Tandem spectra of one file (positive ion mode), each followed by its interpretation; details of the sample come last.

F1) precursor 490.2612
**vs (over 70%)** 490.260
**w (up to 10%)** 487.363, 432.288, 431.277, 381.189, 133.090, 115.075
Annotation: Ion formula probably C25H41NNaO5S+. This ion alone may not settle the call. Elutes at 7.5 min.

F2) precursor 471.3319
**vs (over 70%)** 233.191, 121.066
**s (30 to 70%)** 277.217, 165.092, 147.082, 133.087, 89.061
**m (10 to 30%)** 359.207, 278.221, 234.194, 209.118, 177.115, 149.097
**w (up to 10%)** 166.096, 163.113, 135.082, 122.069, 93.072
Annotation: Tentatively CC(C)(C)CC(C)(C)c1ccc(OCCOCCOCCOCCOCCOCCO)cc1 (C26H46O7, [M+H]+). Elutes at 6.6 min.
Peak formulas, by exact mass: m/z 93.072 C7H9+ | m/z 121.066 C8H9O+ | m/z 135.082 C9H11O+ | m/z 147.082 C10H11O+ | m/z 149.097 C10H13O+ | m/z 163.113 C11H15O+ | m/z 165.092 C10H13O2+ | m/z 209.118 C12H17O3+ | m/z 233.191 C16H25O+ | m/z 277.217 C18H29O2+ | m/z 359.207 C18H31O7+
Possible structures for C26H46O7 [M+H]+ (probability): CC(C)(C)CC(C)(C)c1ccc(OCCOCCOCCOCCOCCOCCO)cc1: 64% | none of these: 36%

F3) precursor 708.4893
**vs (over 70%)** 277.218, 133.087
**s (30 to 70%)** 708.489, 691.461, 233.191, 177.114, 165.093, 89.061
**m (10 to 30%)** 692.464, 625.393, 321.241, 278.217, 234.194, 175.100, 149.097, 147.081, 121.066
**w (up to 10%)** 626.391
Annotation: Small ions: 165.093 C10H13O2+, 121.066 C8H9O+, 89.061 C4H9O2+. Possible markers: 89.061 (polyethylene glycol unit). No formula scored well. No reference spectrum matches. Elutes at 6.8 min.

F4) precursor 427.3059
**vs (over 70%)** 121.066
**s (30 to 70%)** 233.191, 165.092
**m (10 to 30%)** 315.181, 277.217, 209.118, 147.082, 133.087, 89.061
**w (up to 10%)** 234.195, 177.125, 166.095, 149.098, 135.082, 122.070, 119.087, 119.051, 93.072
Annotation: [M+H]+ of C24H42O6, probably CC(C)(C)CC(C)(C)c1ccc(OCCOCCOCCOCCOCCO)cc1. Elutes at 6.7 min.
Peak formulas, by exact mass: m/z 119.051 C8H7O+ | m/z 119.087 C9H11+ | m/z 121.066 C8H9O+ | m/z 135.082 C9H11O+ | m/z 147.082 C10H11O+ | m/z 149.098 C10H13O+ | m/z 165.092 C10H13O2+ | m/z 209.118 C12H17O3+ | m/z 233.191 C16H25O+ (piece *CCOc1ccc(C(C)(C)CC(C)(C)C)cc1) | m/z 277.217 C18H29O2+ (piece *CCOCCOc1ccc(C(C)(C)CC(C)(C)C)cc1) | m/z 315.181 C16H27O6+ (piece *c1ccc(OCCOCCOCCOCCOCCO)cc1)
Possible structures for C24H42O6 [M+H]+ (probability): CC(C)(C)CC(C)(C)c1ccc(OCCOCCOCCOCCOCCO)cc1: 72% | CCCCCC(C)(C)c1ccc(OCCOCCOCCOCCOCCO)cc1: 3% | none of these: 25%

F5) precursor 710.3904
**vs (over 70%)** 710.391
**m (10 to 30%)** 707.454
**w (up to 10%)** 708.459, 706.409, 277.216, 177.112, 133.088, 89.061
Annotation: Small ions: 89.061 C4H9O2+. No formula scored well. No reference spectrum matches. Elutes at 7.3 min.

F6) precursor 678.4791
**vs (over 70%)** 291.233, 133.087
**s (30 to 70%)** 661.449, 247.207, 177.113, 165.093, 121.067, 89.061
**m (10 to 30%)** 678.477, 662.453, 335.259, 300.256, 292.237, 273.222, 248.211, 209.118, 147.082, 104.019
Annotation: [M+NH4]+ of C35H64O11; a weak lead is CCCCCCCCCc1ccc(OCCOCCOCCOCCOCCOCCOCCOCCOCCOCCO)cc1 or something close to it. Elutes at 7.0 min.
Peak formulas, by exact mass: m/z 89.061 C4H9O2+ | m/z 147.082 C10H11O+ | m/z 165.093 C10H13O2+ | m/z 177.113 C8H17O4+ | m/z 209.118 C12H17O3+ | m/z 247.207 C17H27O+ | m/z 273.222 C19H29O+ | m/z 291.233 C19H31O2+ | m/z 300.256 C17H34NO3+ | m/z 335.259 C21H35O3+ | m/z 662.453 C34H64NO11+ (loss of CH4) | m/z 678.477 C35H68NO11+ (precursor)
Possible structures for C35H64O11 [M+NH4]+ (probability): CCCCCCCCCc1ccc(OCCOCCOCCOCCOCCOCCOCCOCCOCCOCCO)cc1: 27% | CCCCCCC(C)(C)c1ccc(OCCOCCOCCOCCOCCOCCOCCOCCOCCOCCO)cc1: 16% | CC(C)CC(C)CC(C)c1ccc(OCCOCCOCCOCCOCCOCCOCCOCCOCCOCCO)cc1: 4% | none of these: 53%

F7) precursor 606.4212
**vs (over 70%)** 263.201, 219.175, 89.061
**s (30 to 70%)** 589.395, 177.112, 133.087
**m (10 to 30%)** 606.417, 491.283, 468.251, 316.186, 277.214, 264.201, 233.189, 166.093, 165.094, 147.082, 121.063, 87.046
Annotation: The ion is C31H60NO10+. This scan alone may not settle the call. Elutes at 6.5 min.

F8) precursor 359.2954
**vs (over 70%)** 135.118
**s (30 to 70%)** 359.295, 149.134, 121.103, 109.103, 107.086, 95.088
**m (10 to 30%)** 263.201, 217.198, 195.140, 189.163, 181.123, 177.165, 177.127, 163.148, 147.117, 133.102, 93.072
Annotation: Tentatively Lithocholic acid, CC(CCC(=O)O)C1CCC2C3CCC4CC(O)CCC4(C)C3CCC12C (C24H40O3, [M+H-H2O]+). Elutes at 6.8 min.
Peak formulas, by exact mass: m/z 107.086 C8H11+ | m/z 109.103 C8H13+ | m/z 135.118 C10H15+ | m/z 147.117 C11H15+ | m/z 149.134 C11H17+ | m/z 177.165 C13H21+ | m/z 181.123 C11H17O2+ | m/z 195.140 C12H19O2+ | m/z 217.198 C16H25+ | m/z 263.201 C17H27O2+ (loss of C7H12) | m/z 359.295 C24H39O2+ (precursor)
Possible structures for C24H40O3 [M+H-H2O]+ (probability): Lithocholic acid, CC(CCC(=O)O)C1CCC2C3CCC4CC(O)CCC4(C)C3CCC12C: 59% | CC(CCC(=O)O)C1CCC2C3CCC4CCCC(O)C4(C)C3CCC12C: 4% | 7alpha-Hydroxy-5beta-cholan-24-oic Acid, CC(CCC(=O)O)C1CCC2C3C(O)CC4CCCCC4(C)C3CCC12C: 3% | none of these: 34%

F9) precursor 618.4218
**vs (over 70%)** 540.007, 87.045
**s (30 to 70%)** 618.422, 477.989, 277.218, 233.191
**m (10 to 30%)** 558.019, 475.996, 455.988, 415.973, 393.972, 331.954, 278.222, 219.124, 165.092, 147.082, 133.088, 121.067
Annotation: Tentatively CCCCCCCCc1ccc(OCCOCCOCCOCCOCCOCCOCCOCCOC(C)=O)cc1 (C32H56O10, [M+NH4]+). Elutes at 7.2 min.
Peak formulas, by exact mass: m/z 87.045 C4H7O2+ | m/z 121.067 C8H9O+ | m/z 147.082 C10H11O+ | m/z 165.092 C10H13O2+ | m/z 219.124 C10H19O5+ | m/z 233.191 C16H25O+ | m/z 277.218 C18H29O2+ | m/z 618.422 C32H60NO10+ (precursor)
Possible structures for C32H56O10 [M+NH4]+ (probability): CCCCCCCCc1ccc(OCCOCCOCCOCCOCCOCCOCCOCCOC(C)=O)cc1: 62% | CCCCCCCCc1ccc(OCCOCCOCCOCCOCCOCCOCCOCCC(=O)OC)cc1: 4% | none of these: 34%

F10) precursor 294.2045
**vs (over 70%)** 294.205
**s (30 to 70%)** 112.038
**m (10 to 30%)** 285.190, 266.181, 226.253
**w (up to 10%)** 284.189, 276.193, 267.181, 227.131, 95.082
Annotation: [M+Na]+ of C15H29NO3; probably N-Dodecanoyl-N-methylglycine, CCCCCCCCCCCC(=O)N(C)CC(=O)O or a near isomer. Elutes at 6.2 min.

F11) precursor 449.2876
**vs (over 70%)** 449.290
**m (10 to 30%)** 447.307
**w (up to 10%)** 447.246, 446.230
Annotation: Ion formula probably C24H42NaO6+. This ion alone may not settle the call. Elutes at 7.6 min.

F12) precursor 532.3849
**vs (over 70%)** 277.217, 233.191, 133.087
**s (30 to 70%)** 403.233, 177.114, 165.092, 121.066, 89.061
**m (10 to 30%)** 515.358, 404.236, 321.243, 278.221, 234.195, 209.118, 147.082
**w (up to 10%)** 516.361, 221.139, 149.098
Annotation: [M+NH4]+ of C28H50O8, probably CC(C)(C)CC(C)(C)c1ccc(OCCOCCOCCOCCOCCOCCOCCO)cc1. Class: Benzene and substituted derivatives. Elutes at 6.7 min.
Peak formulas, by exact mass: m/z 121.066 C8H9O+ | m/z 147.082 C10H11O+ | m/z 149.098 C10H13O+ | m/z 165.092 C10H13O2+ | m/z 209.118 C12H17O3+ | m/z 233.191 C16H25O+ (piece *CCOc1ccc(C(C)(C)CC(C)(C)C)cc1) | m/z 277.217 C18H29O2+ (piece *CCOCCOc1ccc(C(C)(C)CC(C)(C)C)cc1) | m/z 403.233 C20H35O8+ (piece *c1ccc(OCCOCCOCCOCCOCCOCCOCCO)cc1)
Possible structures for C28H50O8 [M+NH4]+ (probability): CC(C)(C)CC(C)(C)c1ccc(OCCOCCOCCOCCOCCOCCOCCO)cc1: 76% | none of these: 24%

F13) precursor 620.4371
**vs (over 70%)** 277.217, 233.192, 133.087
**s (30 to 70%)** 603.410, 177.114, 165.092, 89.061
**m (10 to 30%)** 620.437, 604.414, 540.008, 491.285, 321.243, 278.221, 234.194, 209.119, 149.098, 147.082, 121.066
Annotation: Tentatively Igepal CA, CC(C)(C)CC(C)(C)c1ccc(OCCOCCOCCOCCOCCOCCOCCOCCOCCO)cc1 (C32H58O10, [M+NH4]+). Class: Benzene and substituted derivatives. Elutes at 6.7 min.
Peak formulas, by exact mass: m/z 89.061 C4H9O2+ | m/z 121.066 C8H9O+ | m/z 147.082 C10H11O+ | m/z 149.098 C10H13O+ | m/z 165.092 C10H13O2+ | m/z 177.114 C8H17O4+ | m/z 209.119 C12H17O3+ | m/z 233.192 C16H25O+ | m/z 277.217 C18H29O2+ | m/z 321.243 C20H33O3+ | m/z 620.437 C32H62NO10+ (precursor)
Possible structures for C32H58O10 [M+NH4]+ (probability): Igepal CA, CC(C)(C)CC(C)(C)c1ccc(OCCOCCOCCOCCOCCOCCOCCOCCOCCO)cc1: 57% | CCCCCCCCc1ccc(OCCOCCOCCOCCOCCOCCOCCOCCOCCO)cc1: 13% | none of these: 30%

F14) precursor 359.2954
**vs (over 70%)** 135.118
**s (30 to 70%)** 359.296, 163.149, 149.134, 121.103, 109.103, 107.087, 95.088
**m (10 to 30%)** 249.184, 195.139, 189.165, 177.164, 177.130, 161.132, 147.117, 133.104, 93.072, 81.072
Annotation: Tentatively Lithocholic acid, CC(CCC(=O)O)C1CCC2C3CCC4CC(O)CCC4(C)C3CCC12C (C24H40O3, [M+H-H2O]+). Elutes at 6.8 min.
Peak formulas, by exact mass: m/z 107.087 C8H11+ | m/z 121.103 C9H13+ | m/z 135.118 C10H15+ | m/z 147.117 C11H15+ | m/z 149.134 C11H17+ | m/z 163.149 C12H19+ | m/z 177.130 C12H17O+ | m/z 177.164 C13H21+ | m/z 189.165 C14H21+ | m/z 195.139 C12H19O2+ | m/z 359.296 C24H39O2+ (precursor)
Possible structures for C24H40O3 [M+H-H2O]+ (probability): Lithocholic acid, CC(CCC(=O)O)C1CCC2C3CCC4CC(O)CCC4(C)C3CCC12C: 60% | CC(CCC(=O)O)C1CCC2C3CCC4CCCC(O)C4(C)C3CCC12C: 4% | 7alpha-Hydroxy-5beta-cholan-24-oic Acid, CC(CCC(=O)O)C1CCC2C3C(O)CC4CCCCC4(C)C3CCC12C: 3% | none of these: 33%

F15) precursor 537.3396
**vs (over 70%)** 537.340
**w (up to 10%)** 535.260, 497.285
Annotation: Likely siloxane background ion. This scan alone may not settle the call. Elutes at 8.2 min.

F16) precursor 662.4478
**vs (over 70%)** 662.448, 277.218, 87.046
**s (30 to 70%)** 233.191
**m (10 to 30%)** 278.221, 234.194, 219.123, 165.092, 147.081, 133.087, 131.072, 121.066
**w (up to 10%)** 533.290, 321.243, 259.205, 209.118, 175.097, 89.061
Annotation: [M+NH4]+ of C34H60O11; a weak lead is CCCCCCCCc1ccc(OCCOCCOCCOCCOCCOCCOCCOCCOCCOC(C)=O)cc1 or something close to it. Elutes at 7.1 min.
Peak formulas, by exact mass: m/z 87.046 C4H7O2+ | m/z 89.061 C4H9O2+ | m/z 121.066 C8H9O+ | m/z 131.072 C6H11O3+ | m/z 147.081 C10H11O+ | m/z 165.092 C10H13O2+ | m/z 175.097 C8H15O4+ | m/z 209.118 C12H17O3+ | m/z 219.123 C10H19O5+ | m/z 233.191 C16H25O+ | m/z 277.218 C18H29O2+ | m/z 321.243 C20H33O3+ | m/z 662.448 C34H64NO11+ (precursor)
Possible structures for C34H60O11 [M+NH4]+ (probability): CCCCCCCCc1ccc(OCCOCCOCCOCCOCCOCCOCCOCCOCCOC(C)=O)cc1: 22% | CC(=O)OCCOCCOCCOCCOCCOCCOCCOCCOCCOc1ccc(C(C)(C)CC(C)(C)C)cc1 (in silico): 6% | none of these: 72%

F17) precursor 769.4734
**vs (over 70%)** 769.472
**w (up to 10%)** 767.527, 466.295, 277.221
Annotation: The ion is C39H70NaO13+. This ion alone may not settle the call. Elutes at 7.4 min.

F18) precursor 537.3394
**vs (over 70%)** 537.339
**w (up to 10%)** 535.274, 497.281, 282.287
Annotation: Likely siloxane background ion. This scan alone may not settle the call. Elutes at 8.2 min.

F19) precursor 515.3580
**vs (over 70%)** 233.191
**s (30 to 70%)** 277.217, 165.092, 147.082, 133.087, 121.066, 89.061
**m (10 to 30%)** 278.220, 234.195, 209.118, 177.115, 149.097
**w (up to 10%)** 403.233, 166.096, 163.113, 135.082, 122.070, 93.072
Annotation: Tentatively CC(C)(C)CC(C)(C)c1ccc(OCCOCCOCCOCCOCCOCCOCCO)cc1 (C28H50O8, [M+H]+). Elutes at 6.6 min.
Peak formulas, by exact mass: m/z 93.072 C7H9+ | m/z 121.066 C8H9O+ | m/z 135.082 C9H11O+ | m/z 147.082 C10H11O+ | m/z 149.097 C10H13O+ | m/z 163.113 C11H15O+ | m/z 165.092 C10H13O2+ | m/z 209.118 C12H17O3+ | m/z 233.191 C16H25O+ | m/z 277.217 C18H29O2+
Possible structures for C28H50O8 [M+H]+ (probability): CC(C)(C)CC(C)(C)c1ccc(OCCOCCOCCOCCOCCOCCOCCO)cc1: 68% | none of these: 32%

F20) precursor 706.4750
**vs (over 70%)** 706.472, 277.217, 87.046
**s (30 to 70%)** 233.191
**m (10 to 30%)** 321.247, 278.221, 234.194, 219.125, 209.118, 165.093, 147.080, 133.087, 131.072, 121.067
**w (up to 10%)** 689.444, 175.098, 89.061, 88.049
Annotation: Small ions: 121.067 C8H9O+, 89.061 C4H9O2+, 87.046 C4H7O2+. No formula scored well. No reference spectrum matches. Elutes at 7.1 min.

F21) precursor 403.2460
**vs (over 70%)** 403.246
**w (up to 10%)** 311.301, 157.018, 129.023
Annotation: Ion formula probably C22H36NaO5+. This scan alone may not settle the call. Elutes at 7.4 min.

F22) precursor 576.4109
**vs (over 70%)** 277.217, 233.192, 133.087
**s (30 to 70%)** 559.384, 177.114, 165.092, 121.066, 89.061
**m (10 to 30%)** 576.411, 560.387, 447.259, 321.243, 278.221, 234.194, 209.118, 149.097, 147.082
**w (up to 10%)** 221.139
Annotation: Tentatively Anapoe-X-114, CC(C)(C)CC(C)(C)c1ccc(OCCOCCOCCOCCOCCOCCOCCOCCO)cc1 (C30H54O9, [M+NH4]+). Elutes at 6.7 min.
Peak formulas, by exact mass: m/z 89.061 C4H9O2+ | m/z 121.066 C8H9O+ | m/z 147.082 C10H11O+ | m/z 149.097 C10H13O+ | m/z 165.092 C10H13O2+ | m/z 177.114 C8H17O4+ | m/z 209.118 C12H17O3+ | m/z 221.139 C10H21O5+ | m/z 233.192 C16H25O+ | m/z 277.217 C18H29O2+ | m/z 576.411 C30H58NO9+ (precursor)
Possible structures for C30H54O9 [M+NH4]+ (probability): Anapoe-X-114, CC(C)(C)CC(C)(C)c1ccc(OCCOCCOCCOCCOCCOCCOCCOCCO)cc1: 59% | none of these: 41%

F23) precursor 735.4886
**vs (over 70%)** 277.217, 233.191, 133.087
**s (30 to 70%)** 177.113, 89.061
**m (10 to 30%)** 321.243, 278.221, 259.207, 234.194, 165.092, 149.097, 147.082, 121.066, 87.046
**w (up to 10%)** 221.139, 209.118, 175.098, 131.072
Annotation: [M+H]+ of C38H70O13; a weak lead is CCCCCCCCc1ccc(OCCOCCOCCOCCOCCOCCOCCOCCOCCOCCOCCOCCO)cc1 or something close to it. Elutes at 6.6 min.
Peak formulas, by exact mass: m/z 87.046 C4H7O2+ | m/z 89.061 C4H9O2+ | m/z 121.066 C8H9O+ | m/z 131.072 C6H11O3+ | m/z 147.082 C10H11O+ | m/z 149.097 C10H13O+ | m/z 165.092 C10H13O2+ | m/z 175.098 C8H15O4+ | m/z 177.113 C8H17O4+ | m/z 209.118 C12H17O3+ | m/z 221.139 C10H21O5+ | m/z 233.191 C16H25O+ | m/z 259.207 C18H27O+ | m/z 277.217 C18H29O2+ | m/z 321.243 C20H33O3+
Possible structures for C38H70O13 [M+H]+ (probability): CC(C)(C)CC(C)(C)c1ccc(OCCOCCOCCOCCOCCOCCOCCOCCOCCOCCOCCOCCO)cc1: 30% | CCCCCCCCc1ccc(OCCOCCOCCOCCOCCOCCOCCOCCOCCOCCOCCOCCO)cc1: 16% | none of these: 54%

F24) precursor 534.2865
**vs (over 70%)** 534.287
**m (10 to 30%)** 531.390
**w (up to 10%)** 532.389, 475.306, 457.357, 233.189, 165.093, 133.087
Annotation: Ion formula probably C27H45NNaO6S+. This scan alone may not settle the call. Elutes at 7.5 min.

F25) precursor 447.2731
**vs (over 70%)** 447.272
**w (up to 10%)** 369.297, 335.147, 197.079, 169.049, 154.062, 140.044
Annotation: Ion formula probably C24H40NaO6+. Elutes at 7.3 min.
Peak formulas, by exact mass: m/z 169.049 C6H10NaO4+ | m/z 335.147 C16H24NaO6+ | m/z 447.272 C24H40NaO6+ (precursor)
Possible structures for C24H40O6 [M+Na]+ (probability): muqubilone, CC(=O)CCCC(C)(C)C(=O)CCC(C)=CCCC1(C)CCC(C(C)C(=O)O)OO1: 16% | dioctan-2-yl 2,5-dioxocyclohexane-1,4-dicarboxylate, CCCCCCC(C)OC(=O)C1CC(=O)C(C(=O)OC(C)CCCCCC)CC1=O: 7% | none of these: 77%

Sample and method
Organism: Homo sapiens
MS platform: maXis
Study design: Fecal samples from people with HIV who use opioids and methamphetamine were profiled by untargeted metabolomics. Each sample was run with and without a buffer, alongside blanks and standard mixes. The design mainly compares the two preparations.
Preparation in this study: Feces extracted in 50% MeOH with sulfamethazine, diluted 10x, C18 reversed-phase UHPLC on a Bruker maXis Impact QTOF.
Treatment: with buffer
Clinical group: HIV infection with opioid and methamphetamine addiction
Method: C18 RP-UHPLC, Bruker maXis Impact
Material: feces
Extract: 50% methanol
Data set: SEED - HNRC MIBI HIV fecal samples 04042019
Tags: CMI, SEED, HIV, fecal, Human
Accession: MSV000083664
